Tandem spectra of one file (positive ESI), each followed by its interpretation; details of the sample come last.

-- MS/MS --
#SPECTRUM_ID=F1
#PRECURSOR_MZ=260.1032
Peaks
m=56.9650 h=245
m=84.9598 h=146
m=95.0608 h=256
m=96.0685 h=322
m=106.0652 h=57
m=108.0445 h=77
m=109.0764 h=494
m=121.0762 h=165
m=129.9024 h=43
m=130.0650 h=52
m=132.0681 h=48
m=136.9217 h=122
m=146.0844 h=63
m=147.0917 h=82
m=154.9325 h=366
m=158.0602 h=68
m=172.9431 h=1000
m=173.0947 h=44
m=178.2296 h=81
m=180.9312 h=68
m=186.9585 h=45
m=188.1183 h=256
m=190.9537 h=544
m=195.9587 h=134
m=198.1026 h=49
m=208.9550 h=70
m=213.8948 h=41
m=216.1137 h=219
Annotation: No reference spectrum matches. Formula: undetermined. Mass differences fit CO2 to 216.1137. By mass alone: 147.0917 C9H11N2+, 130.0650 C9H8N+, 121.0762 C7H9N2+, 109.0764 C6H9N2+, 108.0445 C6H6NO+, 106.0652 C7H8N+, 95.0608 C5H7N2+. Energy setting: 40.

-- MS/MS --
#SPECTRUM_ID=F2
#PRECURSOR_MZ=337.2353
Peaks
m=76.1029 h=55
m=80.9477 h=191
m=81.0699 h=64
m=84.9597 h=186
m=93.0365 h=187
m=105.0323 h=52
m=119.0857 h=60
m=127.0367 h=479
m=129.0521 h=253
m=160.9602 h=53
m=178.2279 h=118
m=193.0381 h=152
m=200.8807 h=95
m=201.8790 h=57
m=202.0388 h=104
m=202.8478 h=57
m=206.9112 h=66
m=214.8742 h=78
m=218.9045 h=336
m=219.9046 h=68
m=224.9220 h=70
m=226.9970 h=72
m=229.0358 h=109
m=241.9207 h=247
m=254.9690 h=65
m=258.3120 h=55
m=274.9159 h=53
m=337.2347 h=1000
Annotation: Ion formula probably C18H34NaO4+. Energy setting: 40.

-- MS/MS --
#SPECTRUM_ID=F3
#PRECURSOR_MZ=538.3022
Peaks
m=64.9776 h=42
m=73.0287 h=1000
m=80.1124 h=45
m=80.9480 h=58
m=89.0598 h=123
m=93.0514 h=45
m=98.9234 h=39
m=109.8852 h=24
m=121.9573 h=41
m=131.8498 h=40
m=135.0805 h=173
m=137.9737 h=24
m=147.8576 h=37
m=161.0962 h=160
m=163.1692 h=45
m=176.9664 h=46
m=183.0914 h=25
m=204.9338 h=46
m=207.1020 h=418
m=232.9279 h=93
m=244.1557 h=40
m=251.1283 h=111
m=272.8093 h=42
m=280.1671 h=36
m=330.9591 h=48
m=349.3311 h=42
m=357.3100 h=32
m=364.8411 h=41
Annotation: Ion formula probably C28H44NO9+. Estimated probability 0.54. Energy setting: 40.
Peak formulas, by exact mass: 73.0287 C3H5O2+; 89.0598 C4H9O2+; 135.0805 C9H11O+; 161.0962 C11H13O+; 176.9664 C4HO8+; 207.1020 C12H15O3+; 251.1283 C14H19O4+

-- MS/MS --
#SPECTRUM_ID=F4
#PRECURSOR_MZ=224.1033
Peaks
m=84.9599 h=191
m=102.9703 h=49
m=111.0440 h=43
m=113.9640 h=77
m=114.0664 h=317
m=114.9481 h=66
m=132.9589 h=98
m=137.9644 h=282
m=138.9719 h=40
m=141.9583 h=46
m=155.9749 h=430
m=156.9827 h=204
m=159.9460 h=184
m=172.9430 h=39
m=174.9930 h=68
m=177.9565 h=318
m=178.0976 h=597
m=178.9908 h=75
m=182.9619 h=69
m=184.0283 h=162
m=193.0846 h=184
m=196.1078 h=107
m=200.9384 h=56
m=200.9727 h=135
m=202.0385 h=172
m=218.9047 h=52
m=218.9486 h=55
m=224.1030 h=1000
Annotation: Ion formula probably C10H14N3O3+. Energy setting: 25.

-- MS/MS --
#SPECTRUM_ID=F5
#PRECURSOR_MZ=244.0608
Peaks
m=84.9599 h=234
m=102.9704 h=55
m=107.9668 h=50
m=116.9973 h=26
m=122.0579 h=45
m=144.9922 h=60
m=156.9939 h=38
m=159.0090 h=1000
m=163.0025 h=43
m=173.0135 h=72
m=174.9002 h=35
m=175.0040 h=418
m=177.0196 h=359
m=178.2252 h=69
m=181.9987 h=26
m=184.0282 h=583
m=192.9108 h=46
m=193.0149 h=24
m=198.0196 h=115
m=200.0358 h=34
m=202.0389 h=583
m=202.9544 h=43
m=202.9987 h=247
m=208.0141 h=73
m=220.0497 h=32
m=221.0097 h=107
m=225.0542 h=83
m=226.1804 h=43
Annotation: Probably not a sample metabolite as such: calcium adduct ion, CaC8H13N4ONa+. Estimated probability 0.72. Energy setting: 25.

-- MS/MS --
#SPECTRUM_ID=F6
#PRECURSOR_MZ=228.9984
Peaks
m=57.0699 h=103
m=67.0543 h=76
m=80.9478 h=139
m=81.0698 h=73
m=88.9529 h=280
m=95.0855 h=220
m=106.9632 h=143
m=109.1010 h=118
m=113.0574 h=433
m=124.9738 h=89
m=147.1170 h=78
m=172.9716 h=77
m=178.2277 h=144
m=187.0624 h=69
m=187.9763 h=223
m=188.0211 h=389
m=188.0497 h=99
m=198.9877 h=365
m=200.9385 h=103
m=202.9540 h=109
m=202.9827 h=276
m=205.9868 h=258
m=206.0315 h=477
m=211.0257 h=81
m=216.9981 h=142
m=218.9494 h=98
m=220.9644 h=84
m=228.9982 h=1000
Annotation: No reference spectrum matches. Formula: undetermined. Mass differences fit CH2O to 198.9877. Energy setting: 25.

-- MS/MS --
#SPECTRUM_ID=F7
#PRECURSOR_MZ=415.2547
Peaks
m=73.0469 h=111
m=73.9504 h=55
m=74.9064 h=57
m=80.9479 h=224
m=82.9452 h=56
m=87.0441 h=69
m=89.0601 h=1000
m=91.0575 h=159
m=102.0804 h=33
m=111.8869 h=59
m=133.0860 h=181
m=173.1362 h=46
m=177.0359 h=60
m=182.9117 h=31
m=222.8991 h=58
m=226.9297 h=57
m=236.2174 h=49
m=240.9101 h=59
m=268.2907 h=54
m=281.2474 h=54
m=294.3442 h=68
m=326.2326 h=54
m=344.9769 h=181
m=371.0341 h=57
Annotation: Likely Nonaethylene glycol, OCCOCCOCCOCCOCCOCCOCCOCCOCCO (C18H38O10, [M+H]+). This scan alone may not settle the call. Estimated probability 0.77. Energy setting: 40.
Structure candidates for C18H38O10 [M+H]+, most likely first: Nonaethylene glycol, OCCOCCOCCOCCOCCOCCOCCOCCOCCO (0.77); not listed (0.23)
Peak formulas, by exact mass: 87.0441 C4H7O2+; 89.0601 C4H9O2+; 133.0860 C6H13O3+

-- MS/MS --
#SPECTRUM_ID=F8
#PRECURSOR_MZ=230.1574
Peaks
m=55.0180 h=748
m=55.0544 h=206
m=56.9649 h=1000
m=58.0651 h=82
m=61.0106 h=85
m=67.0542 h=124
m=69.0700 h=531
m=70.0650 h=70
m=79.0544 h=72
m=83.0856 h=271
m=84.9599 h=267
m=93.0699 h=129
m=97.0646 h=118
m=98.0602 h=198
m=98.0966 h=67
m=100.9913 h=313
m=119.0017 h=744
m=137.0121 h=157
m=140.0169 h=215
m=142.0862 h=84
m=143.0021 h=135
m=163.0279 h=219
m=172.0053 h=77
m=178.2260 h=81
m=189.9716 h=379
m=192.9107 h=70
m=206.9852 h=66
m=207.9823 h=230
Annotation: Ion formula probably C12H24NOS+. This scan alone may not settle the call. Some main peaks are unassigned, so the spectrum may be mixed. Energy setting: 40.

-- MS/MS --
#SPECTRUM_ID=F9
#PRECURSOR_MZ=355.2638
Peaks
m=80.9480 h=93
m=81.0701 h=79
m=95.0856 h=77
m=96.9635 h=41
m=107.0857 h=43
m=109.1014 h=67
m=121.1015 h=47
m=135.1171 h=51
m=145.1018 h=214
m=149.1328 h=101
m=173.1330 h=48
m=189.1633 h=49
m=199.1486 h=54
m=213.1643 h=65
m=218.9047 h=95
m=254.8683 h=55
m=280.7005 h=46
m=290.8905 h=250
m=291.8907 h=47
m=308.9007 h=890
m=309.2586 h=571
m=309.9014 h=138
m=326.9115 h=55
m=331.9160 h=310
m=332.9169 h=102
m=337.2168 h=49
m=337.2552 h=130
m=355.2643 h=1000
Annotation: Ion formula probably C24H35O2+. Energy setting: 25.

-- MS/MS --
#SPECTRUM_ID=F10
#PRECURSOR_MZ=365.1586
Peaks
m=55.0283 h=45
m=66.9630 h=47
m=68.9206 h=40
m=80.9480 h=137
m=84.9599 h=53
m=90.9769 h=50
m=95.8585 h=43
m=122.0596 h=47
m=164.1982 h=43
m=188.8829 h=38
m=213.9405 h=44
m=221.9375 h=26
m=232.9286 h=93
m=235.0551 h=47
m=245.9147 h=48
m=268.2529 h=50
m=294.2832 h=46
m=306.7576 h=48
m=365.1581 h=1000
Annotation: Ion formula probably C14H30KO8+. Another ion of the same compound would help confirm this. Energy setting: 25.

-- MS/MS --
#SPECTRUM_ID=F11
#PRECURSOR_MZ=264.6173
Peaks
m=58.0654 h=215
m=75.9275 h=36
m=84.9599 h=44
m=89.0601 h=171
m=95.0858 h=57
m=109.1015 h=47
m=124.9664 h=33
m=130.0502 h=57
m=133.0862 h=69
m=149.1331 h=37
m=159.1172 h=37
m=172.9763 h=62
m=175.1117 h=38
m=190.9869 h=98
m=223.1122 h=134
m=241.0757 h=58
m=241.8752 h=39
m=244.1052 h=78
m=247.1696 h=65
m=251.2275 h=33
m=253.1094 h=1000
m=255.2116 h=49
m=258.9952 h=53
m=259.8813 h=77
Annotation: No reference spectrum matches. Formula: undetermined. By mass alone: 58.0654 C3H8N+. Energy setting: 20.

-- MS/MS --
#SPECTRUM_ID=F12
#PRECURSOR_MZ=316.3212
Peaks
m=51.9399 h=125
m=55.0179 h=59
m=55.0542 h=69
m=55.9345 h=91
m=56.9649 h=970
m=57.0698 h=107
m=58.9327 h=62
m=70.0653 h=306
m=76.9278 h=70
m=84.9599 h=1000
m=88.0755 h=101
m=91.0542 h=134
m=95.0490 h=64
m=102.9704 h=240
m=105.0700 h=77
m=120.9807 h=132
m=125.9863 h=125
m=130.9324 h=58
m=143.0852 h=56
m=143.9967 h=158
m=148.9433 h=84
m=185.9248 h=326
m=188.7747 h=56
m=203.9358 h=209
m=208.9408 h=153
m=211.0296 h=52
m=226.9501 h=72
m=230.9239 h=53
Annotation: Composition C19H42NO2+; not identified further. Some main peaks are unassigned, so the spectrum may be mixed. Energy setting: 80.

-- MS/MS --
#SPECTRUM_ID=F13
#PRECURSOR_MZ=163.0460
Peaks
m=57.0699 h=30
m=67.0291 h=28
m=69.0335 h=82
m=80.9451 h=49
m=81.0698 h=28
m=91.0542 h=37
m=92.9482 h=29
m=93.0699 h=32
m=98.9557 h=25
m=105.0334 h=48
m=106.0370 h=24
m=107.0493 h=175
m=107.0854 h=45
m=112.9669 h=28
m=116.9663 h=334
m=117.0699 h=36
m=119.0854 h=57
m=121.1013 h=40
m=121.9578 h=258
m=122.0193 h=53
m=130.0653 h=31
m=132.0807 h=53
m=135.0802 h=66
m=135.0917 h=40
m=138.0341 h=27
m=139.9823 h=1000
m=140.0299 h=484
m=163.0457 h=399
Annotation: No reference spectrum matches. Formula: undetermined. By mass alone: 69.0335 C4H5O+. Energy setting: 20.

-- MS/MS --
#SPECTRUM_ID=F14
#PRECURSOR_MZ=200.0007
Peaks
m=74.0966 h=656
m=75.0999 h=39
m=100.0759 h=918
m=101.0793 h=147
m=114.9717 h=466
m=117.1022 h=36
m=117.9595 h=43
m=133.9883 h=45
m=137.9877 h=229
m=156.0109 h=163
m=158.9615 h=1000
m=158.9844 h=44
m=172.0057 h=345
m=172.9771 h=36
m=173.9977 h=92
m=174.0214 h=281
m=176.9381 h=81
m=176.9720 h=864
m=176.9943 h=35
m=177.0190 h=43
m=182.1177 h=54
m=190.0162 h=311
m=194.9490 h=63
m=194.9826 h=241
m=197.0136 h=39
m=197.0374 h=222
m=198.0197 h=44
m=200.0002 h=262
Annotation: Probably not a sample metabolite as such: iron adduct ion, FeC6H10NO3+. Estimated probability 0.95. Energy setting: 10.

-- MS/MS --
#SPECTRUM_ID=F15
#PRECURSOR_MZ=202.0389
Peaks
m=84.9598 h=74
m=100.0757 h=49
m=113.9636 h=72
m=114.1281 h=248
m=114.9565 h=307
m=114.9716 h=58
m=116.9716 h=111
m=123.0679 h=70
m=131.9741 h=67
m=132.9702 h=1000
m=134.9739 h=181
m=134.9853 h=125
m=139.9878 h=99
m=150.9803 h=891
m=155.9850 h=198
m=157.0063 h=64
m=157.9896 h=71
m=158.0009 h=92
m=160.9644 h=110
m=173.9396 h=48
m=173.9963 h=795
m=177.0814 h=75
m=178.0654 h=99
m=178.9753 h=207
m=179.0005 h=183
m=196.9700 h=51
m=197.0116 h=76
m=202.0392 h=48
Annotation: Likely inorganic or metal-containing ion. Estimated probability 0.80. Energy setting: 25.

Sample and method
Study organism: Homo sapiens
Study: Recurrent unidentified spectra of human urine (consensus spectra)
